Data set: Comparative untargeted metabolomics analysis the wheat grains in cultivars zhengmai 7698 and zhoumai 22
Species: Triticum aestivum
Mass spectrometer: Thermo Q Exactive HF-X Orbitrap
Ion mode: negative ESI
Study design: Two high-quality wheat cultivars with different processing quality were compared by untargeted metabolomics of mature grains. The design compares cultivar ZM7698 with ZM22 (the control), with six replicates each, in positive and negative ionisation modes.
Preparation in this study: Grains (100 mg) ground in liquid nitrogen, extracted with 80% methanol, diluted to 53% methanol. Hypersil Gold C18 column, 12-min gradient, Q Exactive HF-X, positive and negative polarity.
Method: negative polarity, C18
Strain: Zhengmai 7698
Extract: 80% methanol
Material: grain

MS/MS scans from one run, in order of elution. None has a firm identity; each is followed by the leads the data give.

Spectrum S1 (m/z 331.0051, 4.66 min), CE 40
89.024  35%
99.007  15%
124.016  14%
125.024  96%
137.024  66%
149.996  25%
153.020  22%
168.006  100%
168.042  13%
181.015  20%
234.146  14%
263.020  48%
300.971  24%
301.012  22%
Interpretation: Unknown. The spectrum may be mixed.

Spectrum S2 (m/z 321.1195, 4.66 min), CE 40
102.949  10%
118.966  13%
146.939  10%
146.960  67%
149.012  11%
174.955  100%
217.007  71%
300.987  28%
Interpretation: Tentative composition C13H21O9-. Another ion of the same compound would help confirm this. Some main peaks are unassigned, so the spectrum may be mixed. The spectrum may be mixed.

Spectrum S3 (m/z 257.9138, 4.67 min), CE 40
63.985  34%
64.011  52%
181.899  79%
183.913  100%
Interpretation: Reads as inorganic or metal-containing ion. Estimated probability 0.65.

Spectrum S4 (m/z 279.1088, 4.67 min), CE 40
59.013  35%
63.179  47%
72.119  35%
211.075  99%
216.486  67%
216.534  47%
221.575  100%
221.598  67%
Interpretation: Tentative composition C11H19O8-. This scan alone may not settle the call. Some main peaks are unassigned, so the spectrum may be mixed. The spectrum may be mixed.

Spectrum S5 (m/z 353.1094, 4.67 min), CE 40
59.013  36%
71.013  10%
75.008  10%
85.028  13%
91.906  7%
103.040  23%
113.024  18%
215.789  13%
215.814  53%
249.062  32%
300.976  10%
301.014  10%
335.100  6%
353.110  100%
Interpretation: No confident match or formula.

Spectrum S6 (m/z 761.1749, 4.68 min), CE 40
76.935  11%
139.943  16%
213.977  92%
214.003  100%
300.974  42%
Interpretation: Tentative composition C29H36F3O20-. Another ion of the same compound would help confirm this. Estimated probability 0.75.

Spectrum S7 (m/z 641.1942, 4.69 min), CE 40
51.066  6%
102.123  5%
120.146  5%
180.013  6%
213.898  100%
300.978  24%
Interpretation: Ion formula C25H37O19-; adduct and structure open. Another ion of the same compound would help confirm this. Some main peaks are unassigned, so the spectrum may be mixed.

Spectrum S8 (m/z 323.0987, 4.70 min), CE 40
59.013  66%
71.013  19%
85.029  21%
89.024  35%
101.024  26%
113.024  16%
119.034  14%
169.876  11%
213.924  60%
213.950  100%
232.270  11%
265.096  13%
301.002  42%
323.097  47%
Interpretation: Tentative composition C12H19O10-. Some main peaks are unassigned, so the spectrum may be mixed.

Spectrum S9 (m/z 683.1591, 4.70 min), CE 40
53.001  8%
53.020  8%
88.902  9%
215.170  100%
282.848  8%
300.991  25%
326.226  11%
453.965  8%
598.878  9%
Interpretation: Tentative composition C27H36ClO18-. Another ion of the same compound would help confirm this. Some main peaks are unassigned, so the spectrum may be mixed.

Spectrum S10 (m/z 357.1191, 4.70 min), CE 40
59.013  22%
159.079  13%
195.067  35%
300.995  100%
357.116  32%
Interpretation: Likely formula C16H22O9 ([M-H]-, ion C16H21O9-). Some main peaks are unassigned, so the spectrum may be mixed.

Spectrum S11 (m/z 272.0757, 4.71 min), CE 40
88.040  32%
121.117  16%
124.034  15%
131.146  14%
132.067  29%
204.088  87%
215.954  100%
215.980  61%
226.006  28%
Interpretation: Tentative composition C9H15NNaO7-. Another ion of the same compound would help confirm this. Some main peaks are unassigned, so the spectrum may be mixed.

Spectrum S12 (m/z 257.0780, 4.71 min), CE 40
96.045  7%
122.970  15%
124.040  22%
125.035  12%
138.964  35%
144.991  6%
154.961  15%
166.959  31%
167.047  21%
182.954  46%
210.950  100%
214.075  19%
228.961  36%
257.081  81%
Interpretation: Reads as inorganic or metal-containing ion. Estimated probability 0.80.

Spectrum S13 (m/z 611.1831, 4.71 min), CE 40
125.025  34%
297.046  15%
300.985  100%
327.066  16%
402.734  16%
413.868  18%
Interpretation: Tentative composition C24H35O18-. This scan alone may not settle the call.

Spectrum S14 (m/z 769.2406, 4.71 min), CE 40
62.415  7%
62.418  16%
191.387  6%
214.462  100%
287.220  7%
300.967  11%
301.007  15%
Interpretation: Tentative composition C31H45O22-. Another ion of the same compound would help confirm this. Some main peaks are unassigned, so the spectrum may be mixed.

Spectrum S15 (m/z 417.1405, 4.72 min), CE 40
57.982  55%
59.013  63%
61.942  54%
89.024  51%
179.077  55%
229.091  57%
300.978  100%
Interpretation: Tentative composition C18H25O11-.
